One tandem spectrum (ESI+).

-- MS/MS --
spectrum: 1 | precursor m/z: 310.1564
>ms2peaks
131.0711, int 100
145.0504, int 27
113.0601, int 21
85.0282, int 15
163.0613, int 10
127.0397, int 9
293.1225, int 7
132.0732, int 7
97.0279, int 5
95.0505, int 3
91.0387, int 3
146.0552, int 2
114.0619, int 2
Tentative composition C18H20N3O2+. RT = 0.4 min.
Peak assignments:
- 85.0282 = C4H5O2+
- 97.0279 = C5H5O2+
- 113.0601 = C6H9O2+ (C12H11N3 lost)

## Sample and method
Source: Euphorbia amygdaloides
Mass spectrometer: Maxis II q-TOF
Preparation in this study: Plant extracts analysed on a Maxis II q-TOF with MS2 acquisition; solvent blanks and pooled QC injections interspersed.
Material: stem
Title: Various plant parts
Repository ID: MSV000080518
